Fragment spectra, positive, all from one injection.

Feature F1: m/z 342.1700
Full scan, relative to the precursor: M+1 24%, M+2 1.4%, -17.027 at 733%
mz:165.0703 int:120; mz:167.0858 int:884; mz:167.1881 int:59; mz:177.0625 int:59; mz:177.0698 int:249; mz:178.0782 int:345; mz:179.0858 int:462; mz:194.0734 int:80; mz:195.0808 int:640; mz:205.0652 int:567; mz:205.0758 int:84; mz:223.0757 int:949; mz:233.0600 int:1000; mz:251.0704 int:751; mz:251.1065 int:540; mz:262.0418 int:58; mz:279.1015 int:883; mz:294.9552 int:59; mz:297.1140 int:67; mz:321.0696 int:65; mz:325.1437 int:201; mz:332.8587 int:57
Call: C20H24NO4+; most likely C20H20O4 as [M+NH4]+. No structure assigned. Confidence 0.98. Observed at 8.1 min. Collision energy 40.
Peaks:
- m/z 325.1437 C20H21O4+ (loss of NH3)
- m/z 297.1140 C18H17O4+ (loss of C2H7N)
- m/z 279.1015 C18H15O3+ (loss of C2H9NO)
- m/z 251.1065 C17H15O2+ (loss of C3H9NO2)
- m/z 223.0757 C15H11O2+
- m/z 195.0808 C14H11O+
- m/z 179.0858 C14H11+
- m/z 178.0782 C14H10+•
- m/z 177.0698 C14H9+
- m/z 167.0858 C13H11+
- m/z 165.0703 C13H9+
Structure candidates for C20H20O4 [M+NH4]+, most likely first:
- diethyl (E)-2,3-diphenylbut-2-enedioate, CCOC(=O)C(=C(C(=O)OCC)c1ccccc1)c1ccccc1: 0.50
- diethyl 9,10-dihydrophenanthrene-4,5-dicarboxylate, CCOC(=O)c1cccc2c1-c1c(cccc1C(=O)OCC)CC2: 0.03
- none of these: 0.47

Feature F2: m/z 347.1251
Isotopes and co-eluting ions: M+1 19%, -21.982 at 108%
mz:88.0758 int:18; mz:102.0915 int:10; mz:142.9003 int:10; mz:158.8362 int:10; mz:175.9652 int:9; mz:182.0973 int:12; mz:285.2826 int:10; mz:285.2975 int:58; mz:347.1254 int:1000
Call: Composition C20H20NaO4+; not identified further. Another ion of the same compound would help confirm this. Observed at 8.1 min. Collision energy 40.

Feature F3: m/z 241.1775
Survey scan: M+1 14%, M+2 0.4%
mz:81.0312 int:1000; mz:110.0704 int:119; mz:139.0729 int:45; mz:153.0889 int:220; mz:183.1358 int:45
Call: Tentative formulas, best first: C12H26NaO3+, score 0.20. Observed at 8.2 min. Collision energy 40.

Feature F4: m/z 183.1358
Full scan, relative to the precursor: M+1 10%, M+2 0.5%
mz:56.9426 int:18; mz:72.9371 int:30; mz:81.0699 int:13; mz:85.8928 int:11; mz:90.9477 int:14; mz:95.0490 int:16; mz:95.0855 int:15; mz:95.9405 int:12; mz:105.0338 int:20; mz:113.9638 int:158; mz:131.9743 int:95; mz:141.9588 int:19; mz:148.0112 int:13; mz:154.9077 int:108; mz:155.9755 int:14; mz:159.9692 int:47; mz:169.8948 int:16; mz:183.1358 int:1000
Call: Reads as inorganic or metal-containing ion. Confidence 0.80. Observed at 8.2 min. Collision energy 40.

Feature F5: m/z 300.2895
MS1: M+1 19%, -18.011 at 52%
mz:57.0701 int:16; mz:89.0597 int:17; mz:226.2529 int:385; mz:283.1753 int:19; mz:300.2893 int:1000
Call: C18H38NO2+; most likely C18H37NO2 as [M+H]+. No structure assigned. Confidence 0.70. Observed at 8.3 min. Collision energy 40.
Peaks:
- m/z 300.2893 C18H38NO2+ (precursor)
- m/z 226.2529 C15H32N+ (loss of C3H6O2)
- m/z 57.0701 C4H9+

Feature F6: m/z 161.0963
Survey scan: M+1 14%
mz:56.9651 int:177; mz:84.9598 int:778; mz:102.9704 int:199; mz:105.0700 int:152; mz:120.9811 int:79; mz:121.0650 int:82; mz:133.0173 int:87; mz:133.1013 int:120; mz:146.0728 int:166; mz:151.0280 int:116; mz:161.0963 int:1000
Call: Tentative composition C11H13O+. Observed at 8.3 min. Collision energy 40.

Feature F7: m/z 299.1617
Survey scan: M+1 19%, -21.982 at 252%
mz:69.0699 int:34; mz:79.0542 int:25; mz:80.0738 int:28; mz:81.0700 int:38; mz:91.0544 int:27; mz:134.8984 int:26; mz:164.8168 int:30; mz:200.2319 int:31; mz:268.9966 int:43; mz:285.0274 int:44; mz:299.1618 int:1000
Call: Composition C17H24NaO3+; not identified further. Another ion of the same compound would help confirm this. Observed at 8.3 min. Collision energy 40.

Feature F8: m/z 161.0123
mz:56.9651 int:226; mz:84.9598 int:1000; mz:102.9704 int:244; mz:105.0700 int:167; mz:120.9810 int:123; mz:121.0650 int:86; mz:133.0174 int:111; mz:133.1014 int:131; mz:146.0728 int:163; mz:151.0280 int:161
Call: Reads as calcium adduct ion (CaC4H9O4+). Confidence 0.79. The spectrum may be mixed. Observed at 8.3 min. Collision energy 40.

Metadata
Species: Mus musculus
Acquired on: Thermo Q Exactive HF hybrid Orbitrap
Treatment: room temperature control 23 C
Method: positive mode, BEH C18
Time: 2 days
Material: brown adipose tissue
Genotype: wild type
Data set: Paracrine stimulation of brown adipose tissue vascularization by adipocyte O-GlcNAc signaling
